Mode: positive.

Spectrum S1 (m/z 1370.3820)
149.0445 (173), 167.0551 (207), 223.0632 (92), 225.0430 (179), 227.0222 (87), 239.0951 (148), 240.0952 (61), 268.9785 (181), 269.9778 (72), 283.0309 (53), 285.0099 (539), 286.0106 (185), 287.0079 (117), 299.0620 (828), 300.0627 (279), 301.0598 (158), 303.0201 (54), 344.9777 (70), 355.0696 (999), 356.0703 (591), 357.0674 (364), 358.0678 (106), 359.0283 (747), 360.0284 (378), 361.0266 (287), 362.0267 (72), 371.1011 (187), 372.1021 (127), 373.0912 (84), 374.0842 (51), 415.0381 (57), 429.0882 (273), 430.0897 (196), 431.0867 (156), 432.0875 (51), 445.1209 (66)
Likely siloxane background ion. It comes off at 816 s.

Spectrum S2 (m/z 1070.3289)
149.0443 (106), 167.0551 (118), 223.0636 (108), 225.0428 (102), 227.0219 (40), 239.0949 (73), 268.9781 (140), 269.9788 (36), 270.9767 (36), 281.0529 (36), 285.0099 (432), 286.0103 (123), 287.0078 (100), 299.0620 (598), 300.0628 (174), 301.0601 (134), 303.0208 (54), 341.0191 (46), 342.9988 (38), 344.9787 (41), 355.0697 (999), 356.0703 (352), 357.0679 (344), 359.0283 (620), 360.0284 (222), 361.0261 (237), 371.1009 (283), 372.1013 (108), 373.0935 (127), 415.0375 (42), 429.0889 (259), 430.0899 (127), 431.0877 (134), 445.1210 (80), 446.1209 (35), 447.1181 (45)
Likely siloxane background ion. It comes off at 740 s.

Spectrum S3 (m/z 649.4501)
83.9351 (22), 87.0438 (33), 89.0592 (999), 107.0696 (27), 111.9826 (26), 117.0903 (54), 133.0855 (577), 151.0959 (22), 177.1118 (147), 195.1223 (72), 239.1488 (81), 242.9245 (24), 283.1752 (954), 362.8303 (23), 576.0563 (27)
Likely formula C32H66O11 ([M+Na]+, ion C32H66NaO11+). Class: Organooxygen compounds. This ion alone may not settle the call. It comes off at 808 s.
Peak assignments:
m/z 89.0592 C4H9O2+
m/z 117.0903 C6H13O2+
m/z 133.0855 C6H13O3+
m/z 177.1118 C8H17O4+
m/z 195.1223 C8H19O5+
m/z 239.1488 C10H23O6+
m/z 283.1752 C12H27O7+

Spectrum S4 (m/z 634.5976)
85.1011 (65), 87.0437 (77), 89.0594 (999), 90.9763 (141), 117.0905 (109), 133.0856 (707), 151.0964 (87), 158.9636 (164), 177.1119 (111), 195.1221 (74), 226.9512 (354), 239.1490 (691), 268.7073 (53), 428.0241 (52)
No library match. Formula: undetermined. By mass alone: 151.0964 C6H15O4+, 133.0856 C6H13O3+, 117.0905 C6H13O2+, 89.0594 C4H9O2+, 87.0437 C4H7O2+, 85.1011 C6H13+. It comes off at 750 s.

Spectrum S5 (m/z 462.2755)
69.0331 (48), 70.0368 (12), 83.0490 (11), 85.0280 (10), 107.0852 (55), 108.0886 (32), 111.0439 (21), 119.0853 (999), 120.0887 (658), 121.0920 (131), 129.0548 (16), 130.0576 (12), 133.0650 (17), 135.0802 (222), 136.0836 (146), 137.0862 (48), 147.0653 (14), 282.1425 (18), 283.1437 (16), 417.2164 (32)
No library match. Candidate ion formulas, none certain: C28H36N3O3+ (77% of fragment height). Top candidate: [M+H]+ of C28H35N3O3. If C28H36N3O3+: fragments: 135.0802 C9H11O+, 119.0853 C9H11+, 107.0852 C8H11+, 69.0331 C4H5O+. It comes off at 552 s.

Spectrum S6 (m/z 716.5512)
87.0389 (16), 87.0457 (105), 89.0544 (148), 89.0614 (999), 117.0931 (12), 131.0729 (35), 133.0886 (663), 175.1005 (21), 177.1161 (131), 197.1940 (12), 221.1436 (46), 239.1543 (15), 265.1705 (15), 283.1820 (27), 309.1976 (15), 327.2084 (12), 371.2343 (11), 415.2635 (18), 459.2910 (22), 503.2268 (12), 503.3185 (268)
Tentative composition C36H78NO12+. A better scan would help confirm this. Some main peaks are unassigned, so the spectrum may be mixed. It comes off at 816 s.

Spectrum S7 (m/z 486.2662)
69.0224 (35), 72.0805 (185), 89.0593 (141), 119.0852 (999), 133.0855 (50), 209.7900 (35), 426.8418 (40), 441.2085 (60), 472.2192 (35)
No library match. Candidate ion formulas, none certain: C28H40NO4S+ (75% of fragment height). By mass alone: 119.0852 C9H11+, 89.0593 C4H9O2+, 72.0805 C4H10N+. It comes off at 553 s.

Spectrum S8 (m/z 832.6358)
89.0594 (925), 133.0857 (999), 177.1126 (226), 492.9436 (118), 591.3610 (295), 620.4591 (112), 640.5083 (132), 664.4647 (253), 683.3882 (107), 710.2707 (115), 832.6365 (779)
Likely formula C42H86O14 ([M+NH4]+, ion C42H90NO14+). Class: Organooxygen compounds. A better scan would help confirm this. It comes off at 678 s.
Structure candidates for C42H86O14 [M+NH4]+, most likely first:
CCCCCCCCCCCCCCCCOCCOCCOCCOCCOCCOCCOCCOCCOCCOCCOCCOCCOCCO, p=0.40
something else, p=0.60
Peak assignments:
m/z 89.0594 C4H9O2+
m/z 133.0857 C6H13O3+
m/z 177.1126 C8H17O4+
m/z 832.6365 C42H90NO14+ (precursor)

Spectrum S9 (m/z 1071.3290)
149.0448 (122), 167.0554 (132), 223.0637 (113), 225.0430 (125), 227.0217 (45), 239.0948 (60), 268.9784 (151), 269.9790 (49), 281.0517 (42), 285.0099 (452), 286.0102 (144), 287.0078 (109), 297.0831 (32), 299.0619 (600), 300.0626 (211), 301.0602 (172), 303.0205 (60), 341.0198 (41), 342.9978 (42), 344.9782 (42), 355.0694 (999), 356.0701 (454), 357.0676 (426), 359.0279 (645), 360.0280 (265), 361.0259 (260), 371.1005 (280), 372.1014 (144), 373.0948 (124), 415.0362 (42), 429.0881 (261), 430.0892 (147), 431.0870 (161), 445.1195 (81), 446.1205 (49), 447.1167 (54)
Likely siloxane background ion. It comes off at 703 s.

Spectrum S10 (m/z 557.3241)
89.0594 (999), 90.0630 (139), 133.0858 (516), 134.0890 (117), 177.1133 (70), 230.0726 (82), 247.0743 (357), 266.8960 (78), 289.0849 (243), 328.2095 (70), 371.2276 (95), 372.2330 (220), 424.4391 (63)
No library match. Formula: undetermined. By mass alone: 133.0858 C6H13O3+, 89.0594 C4H9O2+. It comes off at 574 s.

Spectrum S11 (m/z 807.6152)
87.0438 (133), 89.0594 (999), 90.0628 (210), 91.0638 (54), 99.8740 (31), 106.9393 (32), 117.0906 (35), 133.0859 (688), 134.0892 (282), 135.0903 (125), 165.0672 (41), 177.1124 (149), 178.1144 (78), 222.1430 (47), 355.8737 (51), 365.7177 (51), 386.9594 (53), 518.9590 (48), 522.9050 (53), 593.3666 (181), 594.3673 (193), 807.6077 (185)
Tentative composition C39H87N2O14+. This ion alone may not settle the call. It comes off at 678 s.
Peak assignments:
m/z 87.0438 C4H7O2+
m/z 89.0594 C4H9O2+
m/z 133.0859 C6H13O3+
m/z 177.1124 C8H17O4+
m/z 807.6077 C39H87N2O14+ (precursor)

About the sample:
Species: Amycolatopsis japonicum
Instrument: Orbitrap ID-X
Study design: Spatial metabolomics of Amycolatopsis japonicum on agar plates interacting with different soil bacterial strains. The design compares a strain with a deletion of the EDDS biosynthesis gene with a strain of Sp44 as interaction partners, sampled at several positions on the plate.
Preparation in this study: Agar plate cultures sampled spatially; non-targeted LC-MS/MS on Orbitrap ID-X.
Setting: agar plate
Genotype: EDDS gene deletion mutant
Data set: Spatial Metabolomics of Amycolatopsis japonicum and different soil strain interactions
